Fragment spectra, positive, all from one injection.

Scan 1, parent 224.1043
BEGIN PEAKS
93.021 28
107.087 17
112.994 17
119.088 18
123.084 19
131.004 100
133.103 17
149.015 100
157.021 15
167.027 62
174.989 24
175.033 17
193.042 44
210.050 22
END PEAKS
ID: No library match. No confident formula. Low-mass fragments fit 107.087 C8H11+. Retention time: 206 s.

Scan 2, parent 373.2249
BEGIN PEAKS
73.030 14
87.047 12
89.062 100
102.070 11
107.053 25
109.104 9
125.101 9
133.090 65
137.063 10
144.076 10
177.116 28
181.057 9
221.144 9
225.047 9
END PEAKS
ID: Best ion formula, uncertain: C19H33O7+. A better scan would help confirm this. Much of the strong signal is not assigned to this ion. Retention time: 215 s.

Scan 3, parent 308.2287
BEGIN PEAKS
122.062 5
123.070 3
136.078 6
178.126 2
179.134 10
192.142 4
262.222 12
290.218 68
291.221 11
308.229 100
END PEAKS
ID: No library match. No confident formula. Mass differences fit H2O to 290.218, CH2O2 to 262.222. Retention time: 252 s.

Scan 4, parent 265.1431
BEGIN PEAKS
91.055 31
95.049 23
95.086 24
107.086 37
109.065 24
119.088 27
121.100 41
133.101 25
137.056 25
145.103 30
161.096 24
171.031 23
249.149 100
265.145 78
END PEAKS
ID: The ion is C15H21O4+. Retention time: 257 s.

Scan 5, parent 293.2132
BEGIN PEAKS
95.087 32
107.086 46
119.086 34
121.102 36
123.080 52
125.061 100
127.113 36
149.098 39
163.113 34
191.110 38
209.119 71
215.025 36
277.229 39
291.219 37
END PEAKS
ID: Best ion formula, uncertain: C18H29O3+. Retention time: 258 s.
Annotated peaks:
- 209.119: C12H17O3+ (C6H12 lost)
- 163.113: C11H15O+
- 149.098: C10H13O+
- 127.113: C8H15O+
- 125.061: C7H9O2+
- 123.080: C8H11O+
- 121.102: C9H13+
- 119.086: C9H11+
- 107.086: C8H11+
- 95.087: C7H11+

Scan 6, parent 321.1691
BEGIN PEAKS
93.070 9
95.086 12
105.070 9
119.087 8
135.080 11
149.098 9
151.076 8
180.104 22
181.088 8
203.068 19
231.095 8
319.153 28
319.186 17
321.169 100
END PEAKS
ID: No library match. No confident formula. Retention time: 259 s.

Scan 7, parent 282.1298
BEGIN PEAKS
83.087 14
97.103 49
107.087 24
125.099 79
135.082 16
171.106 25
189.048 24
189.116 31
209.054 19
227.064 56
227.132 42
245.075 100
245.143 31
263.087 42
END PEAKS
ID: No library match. No confident formula. Low-mass fragments fit 107.087 C8H11+, 97.103 C7H13+, 83.087 C6H11+. Retention time: 206 s.

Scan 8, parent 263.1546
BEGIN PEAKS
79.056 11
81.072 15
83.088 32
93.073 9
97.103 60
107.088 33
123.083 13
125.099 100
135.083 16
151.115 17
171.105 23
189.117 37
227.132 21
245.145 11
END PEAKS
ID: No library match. No confident formula. Mass differences fit H2O to 245.145, 2 H2O to 227.132. Low-mass fragments fit 97.103 C7H13+, 81.072 C6H9+, 79.056 C6H7+. Retention time: 206 s.

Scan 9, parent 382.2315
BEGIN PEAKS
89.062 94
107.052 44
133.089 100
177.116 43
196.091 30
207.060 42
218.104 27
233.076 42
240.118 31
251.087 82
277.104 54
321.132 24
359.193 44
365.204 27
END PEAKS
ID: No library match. No confident formula. Mass differences fit NH3 to 365.204. Retention time: 214 s.

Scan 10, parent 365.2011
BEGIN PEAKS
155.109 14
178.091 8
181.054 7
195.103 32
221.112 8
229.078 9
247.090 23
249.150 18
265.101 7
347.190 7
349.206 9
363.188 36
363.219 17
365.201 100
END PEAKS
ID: Best ion formula, uncertain: C20H29O6+. A better scan would help confirm this. Retention time: 253 s.

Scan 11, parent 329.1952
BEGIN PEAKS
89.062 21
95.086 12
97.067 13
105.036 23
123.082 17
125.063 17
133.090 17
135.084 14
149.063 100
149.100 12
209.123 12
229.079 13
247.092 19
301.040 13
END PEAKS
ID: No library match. No confident formula. Low-mass fragments fit 123.082 C8H11O+, 97.067 C6H9O+, 95.086 C7H11+. Retention time: 208 s.

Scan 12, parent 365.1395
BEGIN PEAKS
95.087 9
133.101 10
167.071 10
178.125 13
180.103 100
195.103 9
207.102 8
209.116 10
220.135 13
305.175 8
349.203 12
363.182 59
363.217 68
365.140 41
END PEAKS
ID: Best ion formula, uncertain: C20H22NaO5+. A better scan would help confirm this. Retention time: 258 s.

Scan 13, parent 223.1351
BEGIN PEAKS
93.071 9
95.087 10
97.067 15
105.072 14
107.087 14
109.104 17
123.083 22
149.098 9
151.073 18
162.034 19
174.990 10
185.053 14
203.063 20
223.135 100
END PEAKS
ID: Best ion formula, uncertain: C13H19O3+. A better scan would help confirm this. Retention time: 201 s.

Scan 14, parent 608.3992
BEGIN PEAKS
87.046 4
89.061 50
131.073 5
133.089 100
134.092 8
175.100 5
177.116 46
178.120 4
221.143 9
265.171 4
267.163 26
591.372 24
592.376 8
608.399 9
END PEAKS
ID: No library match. No confident formula. Mass differences fit NH3 to 591.372. Low-mass fragments fit 89.061 C4H9O2+. Often a marker: 89.061 (polyethylene glycol unit); isomers are possible. Retention time: 202 s.

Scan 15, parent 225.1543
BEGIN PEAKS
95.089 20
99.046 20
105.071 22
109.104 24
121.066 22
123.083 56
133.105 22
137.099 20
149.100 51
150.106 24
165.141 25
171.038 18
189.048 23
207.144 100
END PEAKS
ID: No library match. No confident formula. Mass differences fit H2O to 207.144. Retention time: 213 s.

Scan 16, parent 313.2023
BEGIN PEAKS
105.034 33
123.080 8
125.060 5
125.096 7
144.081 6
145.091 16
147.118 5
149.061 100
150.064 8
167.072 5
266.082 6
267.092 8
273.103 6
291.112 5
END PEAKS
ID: Best ion formula, uncertain: C17H29O5+. Retention time: 263 s.
Structure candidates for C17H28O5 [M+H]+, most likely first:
- Arteether, CCOC1OC2OC3(C)CCC4C(C)CCC(C1C)C24OO3 0.26
- 4beta-acetoxy-9beta-10beta-15alpha-trihydroxyprobotrydial, CC(=O)OC1CC(C)C2C(O)C(O)C3(C)CC(C)(C)C1C23O 0.05
- other 0.69
Annotated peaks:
- 167.072: C9H11O3+
- 149.061: C9H9O2+
- 147.118: C11H15+
- 125.096: C8H13O+
- 125.060: C7H9O2+
- 123.080: C8H11O+
- 105.034: C7H5O+

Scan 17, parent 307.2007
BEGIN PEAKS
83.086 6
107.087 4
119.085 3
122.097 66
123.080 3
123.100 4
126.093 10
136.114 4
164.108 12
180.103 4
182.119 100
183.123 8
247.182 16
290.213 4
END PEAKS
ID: Best ion formula, uncertain: C17H27N2O3+. Retention time: 259 s.
Annotated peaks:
- 247.182: C15H23N2O+ (C2H4O2 lost)
- 182.119: C10H16NO2+
- 164.108: C10H14NO+
- 136.114: C9H14N+
- 126.093: C7H12NO+
- 122.097: C8H12N+
- 83.086: C6H11+

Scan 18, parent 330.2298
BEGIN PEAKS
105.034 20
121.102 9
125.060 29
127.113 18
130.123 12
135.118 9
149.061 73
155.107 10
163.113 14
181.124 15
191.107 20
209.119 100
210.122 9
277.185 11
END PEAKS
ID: C17H32NO5+; most likely C17H28O5 as [M+NH4]+. No structure assigned. A better scan would help confirm this. Retention time: 261 s.
Annotated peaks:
- 181.124: C11H17O2+
- 163.113: C11H15O+
- 155.107: C9H15O2+
- 149.061: C9H9O2+
- 135.118: C10H15+
- 127.113: C8H15O+
- 125.060: C7H9O2+
- 121.102: C9H13+
- 105.034: C7H5O+

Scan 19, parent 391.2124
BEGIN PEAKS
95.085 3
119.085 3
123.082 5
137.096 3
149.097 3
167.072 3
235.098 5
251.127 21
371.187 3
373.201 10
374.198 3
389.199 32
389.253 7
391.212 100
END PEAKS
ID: Best ion formula, uncertain: C22H31O6+. Retention time: 256 s.
Structure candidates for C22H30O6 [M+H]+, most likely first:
- Neoquassin, COC1=CC(C)C2CC3OC(O)CC4C(C)=C(OC)C(=O)C(C2(C)C1=O)C34C 0.34
- CC1(C)CC(=O)C(C(=O)CCCCC(=O)C2C(=O)CC(C)(C)CC2=O)C(=O)C1 0.15
- CC1=C(CCCCCCCCCCCCC2=C(C)C(=O)OC2=O)C(=O)OC1=O 0.04
- other 0.47
Annotated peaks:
- 391.212: C22H31O6+ (precursor)
- 373.201: C22H29O5+ (H2O lost)
- 251.127: C14H19O4+
- 235.098: C13H15O4+
- 167.072: C9H11O3+
- 149.097: C10H13O+
- 137.096: C9H13O+
- 123.082: C8H11O+
- 119.085: C9H11+
- 95.085: C7H11+

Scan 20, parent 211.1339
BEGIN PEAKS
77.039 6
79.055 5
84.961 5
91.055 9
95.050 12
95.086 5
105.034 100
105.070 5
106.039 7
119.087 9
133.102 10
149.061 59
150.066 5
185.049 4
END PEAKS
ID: C12H19O3+; most likely C12H18O3 as [M+H]+. No structure assigned. Retention time: 266 s.
Annotated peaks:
- 149.061: C9H9O2+ (C3H10O lost)
- 133.102: C10H13+ (C2H6O3 lost)
- 119.087: C9H11+ (C3H8O3 lost)
- 105.070: C8H9+
- 105.034: C7H5O+
- 95.086: C7H11+
- 95.050: C6H7O+
- 91.055: C7H7+
- 79.055: C6H7+
- 77.039: C6H5+

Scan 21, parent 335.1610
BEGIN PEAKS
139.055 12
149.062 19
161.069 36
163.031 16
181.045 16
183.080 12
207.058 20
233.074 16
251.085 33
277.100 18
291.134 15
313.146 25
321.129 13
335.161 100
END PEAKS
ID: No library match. No confident formula. Retention time: 201 s.

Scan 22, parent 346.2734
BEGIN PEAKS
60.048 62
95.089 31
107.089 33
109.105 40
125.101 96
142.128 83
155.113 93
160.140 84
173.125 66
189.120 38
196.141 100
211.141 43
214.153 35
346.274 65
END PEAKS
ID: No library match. No confident formula. Retention time: 241 s.

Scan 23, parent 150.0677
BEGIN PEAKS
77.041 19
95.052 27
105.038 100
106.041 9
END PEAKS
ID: Best ion formula, uncertain: C7H8N3O+. A better scan would help confirm this. Much of the strong signal is not assigned to this ion. Retention time: 220 s.

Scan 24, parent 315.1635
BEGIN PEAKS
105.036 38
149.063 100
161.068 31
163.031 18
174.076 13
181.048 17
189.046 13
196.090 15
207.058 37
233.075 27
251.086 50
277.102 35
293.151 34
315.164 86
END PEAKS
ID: Best ion formula, uncertain: C19H23O4+. Much of the strong signal is not assigned to this ion. Retention time: 203 s.

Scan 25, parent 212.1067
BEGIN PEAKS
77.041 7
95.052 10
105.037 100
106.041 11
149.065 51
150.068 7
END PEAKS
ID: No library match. Ranked ion formulas (unconfirmed): C6H18N3O3S+ 0.55. The first would be C6H17N3O3S as [M+H]+. If C6H18N3O3S+: peaks explained: 105.037 C4H9OS+, 77.041 C3H9S+. Retention time: 222 s.

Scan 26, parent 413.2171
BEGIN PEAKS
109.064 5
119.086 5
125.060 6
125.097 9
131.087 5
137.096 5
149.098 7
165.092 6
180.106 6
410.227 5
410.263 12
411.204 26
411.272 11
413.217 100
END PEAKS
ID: Best ion formula, uncertain: C19H34NaO8+. Another ion of the same compound would help confirm this. Retention time: 264 s.
Annotated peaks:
- 413.217: C19H34NaO8+ (precursor)
- 165.092: C10H13O2+
- 149.098: C10H13O+
- 137.096: C9H13O+
- 131.087: C10H11+
- 125.097: C8H13O+
- 125.060: C7H9O2+
- 119.086: C9H11+

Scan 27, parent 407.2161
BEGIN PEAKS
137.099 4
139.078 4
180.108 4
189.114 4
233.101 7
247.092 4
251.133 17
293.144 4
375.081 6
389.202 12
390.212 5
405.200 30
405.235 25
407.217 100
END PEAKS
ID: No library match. No confident formula. Retention time: 252 s.

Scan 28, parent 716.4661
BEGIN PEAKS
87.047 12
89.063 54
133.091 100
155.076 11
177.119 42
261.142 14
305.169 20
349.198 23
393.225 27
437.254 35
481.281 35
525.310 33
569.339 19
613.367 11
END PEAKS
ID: Best ion formula, uncertain: C34H70NO12S+. Retention time: 238 s.
Annotated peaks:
- 613.367: C29H57O11S+
- 569.339: C27H53O10S+
- 525.310: C25H49O9S+
- 481.281: C23H45O8S+
- 437.254: C21H41O7S+

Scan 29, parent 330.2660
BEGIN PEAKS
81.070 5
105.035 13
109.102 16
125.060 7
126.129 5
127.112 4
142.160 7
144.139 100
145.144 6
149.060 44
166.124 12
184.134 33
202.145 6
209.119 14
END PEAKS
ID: Best ion formula, uncertain: C18H36NO4+. A better scan would help confirm this. Retention time: 264 s.
Annotated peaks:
- 202.145: C10H20NO3+
- 184.134: C10H18NO2+
- 166.124: C10H16NO+
- 149.060: C9H9O2+
- 144.139: C8H18NO+
- 142.160: C9H20N+
- 127.112: C8H15O+
- 126.129: C8H16N+
- 125.060: C7H9O2+
- 109.102: C8H13+
- 105.035: C7H5O+
- 81.070: C6H9+

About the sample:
Source: Homo sapiens
Mass spectrometer: impact
Sample: material: feces; extract: methanol-water (1:1); clinical group: healthy; method: C18 reverse phase, positive ESI, Bruker Maxis Impact
Data set: SEED Grants - - Fecal
